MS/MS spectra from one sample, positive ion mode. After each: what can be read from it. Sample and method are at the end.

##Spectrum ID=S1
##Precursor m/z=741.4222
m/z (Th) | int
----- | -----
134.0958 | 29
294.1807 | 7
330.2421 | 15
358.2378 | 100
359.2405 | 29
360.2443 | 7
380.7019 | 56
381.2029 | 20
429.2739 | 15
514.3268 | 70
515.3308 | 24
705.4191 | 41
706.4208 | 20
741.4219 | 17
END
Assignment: Small ions: 134.0958 C9H12N+. Formula: undetermined. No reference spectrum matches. RT 3.8 min.

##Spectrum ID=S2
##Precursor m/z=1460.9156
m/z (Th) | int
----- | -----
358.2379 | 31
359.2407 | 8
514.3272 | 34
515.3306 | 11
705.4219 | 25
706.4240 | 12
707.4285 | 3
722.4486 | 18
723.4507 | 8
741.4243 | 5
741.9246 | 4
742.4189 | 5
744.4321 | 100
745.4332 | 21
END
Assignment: The ion is C80H122N11O14+. This ion alone may not settle the call. Much of the strong signal is not assigned to this ion. RT 3.8 min.

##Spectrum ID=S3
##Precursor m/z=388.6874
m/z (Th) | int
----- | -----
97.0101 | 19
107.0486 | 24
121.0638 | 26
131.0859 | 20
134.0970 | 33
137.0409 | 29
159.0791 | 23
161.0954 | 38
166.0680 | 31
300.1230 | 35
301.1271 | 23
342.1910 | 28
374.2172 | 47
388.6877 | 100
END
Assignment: Small ions: 134.0970 C9H12N+, 131.0859 C10H11+. Formula: undetermined. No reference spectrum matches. RT 3.9 min.

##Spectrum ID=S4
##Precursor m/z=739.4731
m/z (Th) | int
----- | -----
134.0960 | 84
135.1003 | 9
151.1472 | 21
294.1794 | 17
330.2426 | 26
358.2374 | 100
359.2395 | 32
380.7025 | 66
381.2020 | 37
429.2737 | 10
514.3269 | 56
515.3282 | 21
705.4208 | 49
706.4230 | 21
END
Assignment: [M+NH4]+ of C40H59N5O7; probably Carmabin B, COc1ccc(CC(C(N)=O)N(C)C(=O)C(C)N(C)C(=O)C(C)NC(=O)C(Cc2ccccc2)N(C)C(=O)C(C)CC(C)CCCCC(C)=O)cc1 or a near isomer. Likely class: Carboxylic acids and derivatives. Confidence 0.88. RT 3.9 min.
Possible structures for C40H59N5O7 [M+NH4]+ (probability): Carmabin B, COc1ccc(CC(C(N)=O)N(C)C(=O)C(C)N(C)C(=O)C(C)NC(=O)C(Cc2ccccc2)N(C)C(=O)C(C)CC(C)CCCCC(C)=O)cc1, p=0.41; other, p=0.59
Peaks: 514.3269 C29H44N3O5+; 358.2374 C22H32NO3+; 330.2426 C21H32NO2+; 151.1472 C11H19+; 134.0960 C9H12N+

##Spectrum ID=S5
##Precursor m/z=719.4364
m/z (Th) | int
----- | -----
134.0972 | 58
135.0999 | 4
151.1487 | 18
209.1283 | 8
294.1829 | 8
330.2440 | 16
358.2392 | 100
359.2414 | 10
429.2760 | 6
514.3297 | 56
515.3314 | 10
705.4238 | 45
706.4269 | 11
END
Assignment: Small ions: 151.1487 C11H19+, 134.0972 C9H12N+. Formula: undetermined. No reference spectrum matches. RT 4.1 min.

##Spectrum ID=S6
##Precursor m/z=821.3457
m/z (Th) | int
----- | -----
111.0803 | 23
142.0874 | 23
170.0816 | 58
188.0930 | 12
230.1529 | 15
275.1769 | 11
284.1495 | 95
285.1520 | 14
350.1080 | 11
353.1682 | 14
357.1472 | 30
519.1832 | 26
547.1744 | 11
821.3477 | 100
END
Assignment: Small ions: 170.0816 C8H12NO3+. Formula: undetermined. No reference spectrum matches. RT 4.1 min.

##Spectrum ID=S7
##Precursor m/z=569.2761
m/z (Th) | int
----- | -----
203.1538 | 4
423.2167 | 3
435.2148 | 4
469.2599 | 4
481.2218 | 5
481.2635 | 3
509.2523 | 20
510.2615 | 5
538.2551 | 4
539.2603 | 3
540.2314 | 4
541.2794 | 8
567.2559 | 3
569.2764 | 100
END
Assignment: Ion formula probably C33H37N4O5+. Confidence 0.63. RT 4.2 min.
Possible structures for C33H36N4O5 [M+H]+ (probability): C=Cc1c2[nH]c(c1C)C=C1NC(Cc3[nH]c(c(CCC(=O)O)c3C)C=c3[nH]c(c(C)c3CCC(=O)O)=C2)C(C)=C1C=O, p=0.16; C=CC1=C(C)C2NC1=Cc1[nH]c(c(CCC(=O)O)c1C)C=c1[nH]c(c(C)c1CCC(=O)O)=Cc1[nH]c(c(C=C)c1C)O2, p=0.04; other, p=0.80
Peaks: 569.2764 precursor; 541.2794 C32H37N4O4+; 538.2551 C32H34N4O4+•; 509.2523 C31H33N4O3+; 481.2635 C32H35NO3+•; 481.2218 C29H29N4O3+; 469.2599 C29H33N4O2+; 203.1538 C13H19N2+

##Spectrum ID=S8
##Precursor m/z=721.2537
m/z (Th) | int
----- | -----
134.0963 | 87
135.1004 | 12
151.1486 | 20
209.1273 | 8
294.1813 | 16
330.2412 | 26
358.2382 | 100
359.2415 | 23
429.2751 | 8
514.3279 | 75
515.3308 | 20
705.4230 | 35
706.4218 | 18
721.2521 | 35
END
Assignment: Small ions: 151.1486 C11H19+, 134.0963 C9H12N+. Formula: undetermined. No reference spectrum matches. RT 4.2 min.

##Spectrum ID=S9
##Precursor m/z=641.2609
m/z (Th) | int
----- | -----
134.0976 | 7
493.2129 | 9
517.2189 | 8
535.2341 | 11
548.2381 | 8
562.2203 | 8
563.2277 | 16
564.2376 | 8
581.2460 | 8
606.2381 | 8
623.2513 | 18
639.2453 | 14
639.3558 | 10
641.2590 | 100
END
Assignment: Ion formula probably C35H37N4O8+. Confidence 0.81. RT 4.2 min.
Peaks: 641.2590 precursor; 623.2513 C35H35N4O7+; 563.2277 C33H31N4O5+; 548.2381 C30H34N3O7+; 517.2189 C31H33O7+; 493.2129 C31H29N2O4+

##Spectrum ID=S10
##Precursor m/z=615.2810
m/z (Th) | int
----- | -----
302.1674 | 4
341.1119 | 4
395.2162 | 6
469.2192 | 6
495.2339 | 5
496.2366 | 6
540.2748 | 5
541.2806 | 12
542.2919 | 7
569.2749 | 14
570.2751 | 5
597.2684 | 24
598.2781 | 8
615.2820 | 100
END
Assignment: Losses from the precursor: H2O to 597.2684, CH2O2 to 569.2749, C2H2O3 to 541.2806. Candidate ion formulas, none certain: C37H38F3N2O3+ (score 0.49, explains 92%); C32H38F3N4O5+ (score 0.49, explains 92%). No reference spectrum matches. RT 4.2 min.

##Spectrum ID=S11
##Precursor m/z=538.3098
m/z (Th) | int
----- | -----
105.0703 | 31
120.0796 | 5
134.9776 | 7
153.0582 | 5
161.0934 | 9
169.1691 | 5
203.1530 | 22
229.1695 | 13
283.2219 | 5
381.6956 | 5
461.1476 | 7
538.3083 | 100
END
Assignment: Small ions: 169.1691 C10H21N2+, 105.0703 C8H9+. Candidate ion formulas, none certain: C31H44N3O3S+ (score 0.09, explains 76%). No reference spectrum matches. RT 4.2 min.

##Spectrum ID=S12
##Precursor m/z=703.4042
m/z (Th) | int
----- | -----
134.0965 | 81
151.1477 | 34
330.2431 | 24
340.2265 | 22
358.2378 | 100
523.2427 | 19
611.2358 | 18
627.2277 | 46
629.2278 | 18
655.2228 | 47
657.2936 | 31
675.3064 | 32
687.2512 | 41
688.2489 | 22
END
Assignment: Small ions: 151.1477 C11H19+, 134.0965 C9H12N+. Formula: undetermined. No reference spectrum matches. RT 4.3 min.

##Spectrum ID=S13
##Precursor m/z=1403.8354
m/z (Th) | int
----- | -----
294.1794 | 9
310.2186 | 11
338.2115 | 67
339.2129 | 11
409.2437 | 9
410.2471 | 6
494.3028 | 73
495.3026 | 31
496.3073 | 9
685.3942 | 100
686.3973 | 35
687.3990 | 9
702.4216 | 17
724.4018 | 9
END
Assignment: Likely formula C40H55N5O6 ([2M+H]+, ion C80H111N10O12+). Likely class: Carboxylic acids and derivatives. This ion alone may not settle the call. Confidence 0.75. RT 4.6 min.
Peaks: 338.2115 C22H28NO2+; 310.2186 C10H28N7O4+

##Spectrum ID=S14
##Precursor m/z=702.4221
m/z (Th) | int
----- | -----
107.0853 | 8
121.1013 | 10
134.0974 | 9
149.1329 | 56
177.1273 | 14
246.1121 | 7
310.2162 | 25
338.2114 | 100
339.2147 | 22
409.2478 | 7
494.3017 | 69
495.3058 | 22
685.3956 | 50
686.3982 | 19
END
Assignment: Likely formula C40H55N5O6 ([M+H]+, ion C40H56N5O6+). Likely class: Carboxylic acids and derivatives. Confidence 0.83. RT 4.6 min.
Peaks: 685.3956 C40H53N4O6+; 409.2478 C25H33N2O3+; 338.2114 C22H28NO2+; 310.2162 C21H28NO+; 246.1121 C14H16NO3+; 177.1273 C12H17O+; 149.1329 C11H17+; 134.0974 C9H12N+; 121.1013 C9H13+; 107.0853 C8H11+

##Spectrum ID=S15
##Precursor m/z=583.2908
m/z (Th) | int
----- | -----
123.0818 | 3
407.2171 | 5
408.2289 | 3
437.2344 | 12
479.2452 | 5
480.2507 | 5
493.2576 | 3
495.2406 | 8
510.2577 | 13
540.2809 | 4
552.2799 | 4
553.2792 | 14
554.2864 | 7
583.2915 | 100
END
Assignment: Losses from the precursor: CH2O to 553.2792, C6H10O4 to 437.2344. Formula: undetermined. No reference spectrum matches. RT 4.6 min.

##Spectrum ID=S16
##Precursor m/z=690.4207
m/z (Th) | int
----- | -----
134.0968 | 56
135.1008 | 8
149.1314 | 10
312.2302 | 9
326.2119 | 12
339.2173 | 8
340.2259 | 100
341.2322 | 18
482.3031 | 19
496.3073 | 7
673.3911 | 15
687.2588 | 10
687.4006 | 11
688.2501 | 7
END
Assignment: Ion formula probably C39H56N5O6+. Likely class: Carboxylic acids and derivatives. Confidence 0.62. RT 4.7 min.
Peaks: 673.3911 C39H53N4O6+; 340.2259 C22H30NO2+; 326.2119 C21H28NO2+; 149.1314 C11H17+; 134.0968 C9H12N+

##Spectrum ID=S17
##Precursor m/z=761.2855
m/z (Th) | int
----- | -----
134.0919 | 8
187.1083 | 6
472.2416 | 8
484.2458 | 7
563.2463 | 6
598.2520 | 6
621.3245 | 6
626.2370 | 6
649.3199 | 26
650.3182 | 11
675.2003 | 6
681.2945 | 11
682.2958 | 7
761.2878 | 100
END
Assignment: Ion formula probably C34H50N4NaO10S2+. This ion alone may not settle the call. Confidence 0.75. RT 4.7 min.
Peaks: 761.2878 precursor; 675.2003 C30H40N2NaO10S2+; 134.0919 C4H12N3O2+

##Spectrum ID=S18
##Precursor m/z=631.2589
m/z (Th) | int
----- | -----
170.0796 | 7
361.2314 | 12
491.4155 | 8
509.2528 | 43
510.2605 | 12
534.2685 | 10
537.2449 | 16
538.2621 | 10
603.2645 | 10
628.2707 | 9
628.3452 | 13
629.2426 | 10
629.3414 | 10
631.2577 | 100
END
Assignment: Losses from the precursor: CO to 603.2645. Formula: undetermined. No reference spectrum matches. RT 4.8 min.

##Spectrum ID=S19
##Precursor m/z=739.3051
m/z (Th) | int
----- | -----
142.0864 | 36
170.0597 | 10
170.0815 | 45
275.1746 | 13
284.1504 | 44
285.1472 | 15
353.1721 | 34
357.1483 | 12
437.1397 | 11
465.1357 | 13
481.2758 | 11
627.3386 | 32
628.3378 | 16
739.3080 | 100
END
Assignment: Ion formula probably C34H51N4O10S2+. Confidence 0.79. RT 4.9 min.
Peaks: 739.3080 precursor; 628.3378 C34H48N2O9+•; 465.1357 C18H29N2O8S2+; 275.1746 C16H23N2O2+; 170.0815 C8H12NO3+; 142.0864 C7H12NO2+

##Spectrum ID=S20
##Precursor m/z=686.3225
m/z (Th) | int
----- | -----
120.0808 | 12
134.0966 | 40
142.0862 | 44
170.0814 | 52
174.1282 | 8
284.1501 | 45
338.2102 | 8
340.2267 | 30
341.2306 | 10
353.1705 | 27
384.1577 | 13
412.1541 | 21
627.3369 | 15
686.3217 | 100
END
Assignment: Small ions: 174.1282 C12H16N+, 134.0966 C9H12N+, 120.0808 C8H10N+. Formula: undetermined. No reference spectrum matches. RT 4.9 min.

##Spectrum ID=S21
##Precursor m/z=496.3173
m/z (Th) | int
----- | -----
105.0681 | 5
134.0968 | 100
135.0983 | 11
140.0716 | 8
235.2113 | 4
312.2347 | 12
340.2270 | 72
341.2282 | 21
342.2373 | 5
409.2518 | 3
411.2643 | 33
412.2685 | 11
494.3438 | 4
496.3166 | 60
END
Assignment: Small ions: 140.0716 C7H10NO2+, 134.0968 C9H12N+. Formula: undetermined. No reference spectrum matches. RT 5.0 min.

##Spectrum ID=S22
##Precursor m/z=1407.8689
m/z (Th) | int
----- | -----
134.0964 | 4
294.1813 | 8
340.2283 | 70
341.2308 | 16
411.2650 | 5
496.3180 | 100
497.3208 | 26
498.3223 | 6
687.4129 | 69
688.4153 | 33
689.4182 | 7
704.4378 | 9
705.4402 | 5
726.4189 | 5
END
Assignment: Likely formula C40H57N5O6 ([2M+H]+, ion C80H115N10O12+). This ion alone may not settle the call. Confidence 0.86. RT 5.0 min.
Peaks: 294.1813 C15H24N3O3+; 134.0964 C9H12N+

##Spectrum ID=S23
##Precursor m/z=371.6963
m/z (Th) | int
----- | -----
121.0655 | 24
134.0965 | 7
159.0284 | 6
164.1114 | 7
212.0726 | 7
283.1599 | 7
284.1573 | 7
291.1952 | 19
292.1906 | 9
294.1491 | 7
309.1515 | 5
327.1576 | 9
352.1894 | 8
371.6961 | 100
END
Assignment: Small ions: 134.0965 C9H12N+, 121.0655 C8H9O+. Formula: undetermined. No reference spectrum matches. RT 5.0 min.

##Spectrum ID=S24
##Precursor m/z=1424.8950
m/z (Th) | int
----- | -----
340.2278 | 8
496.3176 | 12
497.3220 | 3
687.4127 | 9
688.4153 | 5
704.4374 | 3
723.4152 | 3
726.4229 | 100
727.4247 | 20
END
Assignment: The ion is C80H118N11O12+. This ion alone may not settle the call. Much of the strong signal is not assigned to this ion. RT 5.0 min.

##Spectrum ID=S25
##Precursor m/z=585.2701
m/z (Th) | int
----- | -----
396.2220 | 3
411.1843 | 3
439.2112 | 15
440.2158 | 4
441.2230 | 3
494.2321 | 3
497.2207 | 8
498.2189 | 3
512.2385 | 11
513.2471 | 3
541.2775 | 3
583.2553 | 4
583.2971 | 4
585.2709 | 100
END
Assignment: Losses from the precursor: CO2 to 541.2775, C6H10O4 to 439.2112. Formula: undetermined. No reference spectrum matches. RT 5.1 min.

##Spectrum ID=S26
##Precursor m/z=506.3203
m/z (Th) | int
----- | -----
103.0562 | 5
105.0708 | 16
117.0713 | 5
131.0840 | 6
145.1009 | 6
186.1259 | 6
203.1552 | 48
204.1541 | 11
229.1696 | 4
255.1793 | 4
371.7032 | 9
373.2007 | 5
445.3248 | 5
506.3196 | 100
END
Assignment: Small ions: 145.1009 C11H13+, 105.0708 C8H9+. Formula: undetermined. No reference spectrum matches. RT 5.3 min.

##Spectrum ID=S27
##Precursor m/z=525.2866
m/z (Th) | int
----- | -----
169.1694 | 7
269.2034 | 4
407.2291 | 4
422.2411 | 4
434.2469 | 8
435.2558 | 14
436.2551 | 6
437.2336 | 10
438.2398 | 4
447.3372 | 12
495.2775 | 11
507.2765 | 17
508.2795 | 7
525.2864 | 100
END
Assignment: Losses from the precursor: H2O to 507.2765, CH2O to 495.2775. Small ions: 169.1694 C10H21N2+. Formula: undetermined. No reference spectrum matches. RT 5.3 min.

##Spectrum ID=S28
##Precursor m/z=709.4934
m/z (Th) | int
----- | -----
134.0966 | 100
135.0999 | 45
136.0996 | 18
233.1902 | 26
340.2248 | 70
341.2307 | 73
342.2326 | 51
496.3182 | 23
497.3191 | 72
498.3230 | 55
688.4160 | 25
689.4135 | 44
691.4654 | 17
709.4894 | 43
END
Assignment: Ion formula probably C36H70NO12+. What was isolated is the M+1 isotope of that ion. Confidence 0.70. RT 5.4 min.

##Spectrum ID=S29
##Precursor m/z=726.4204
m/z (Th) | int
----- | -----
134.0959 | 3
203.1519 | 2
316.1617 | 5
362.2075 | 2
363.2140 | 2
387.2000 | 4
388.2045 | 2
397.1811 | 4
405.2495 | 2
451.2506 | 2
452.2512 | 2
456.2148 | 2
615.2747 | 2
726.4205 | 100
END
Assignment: [M+Na]+ of C40H57N5O6; probably Carmabin A, C#CCCCCC(C)CC(C)C(=O)N(C)C(Cc1ccccc1)C(=O)NC(C)C(=O)N(C)C(C)C(=O)N(C)C(Cc1ccc(OC)cc1)C(N)=O or a near isomer. Confidence 0.72. RT 5.5 min.
Possible structures for C40H57N5O6 [M+Na]+ (probability): Carmabin A, C#CCCCCC(C)CC(C)C(=O)N(C)C(Cc1ccccc1)C(=O)NC(C)C(=O)N(C)C(C)C(=O)N(C)C(Cc1ccc(OC)cc1)C(N)=O, p=0.72; other, p=0.28
Peaks: 726.4205 precursor; 397.1811 C27H25O3+; 203.1519 C11H20N2Na+; 134.0959 C9H12N+

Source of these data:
Sample origin: Cyanobacteria
Acquired on: maXis
Study: Cyanobacteria Plate 32 33 34
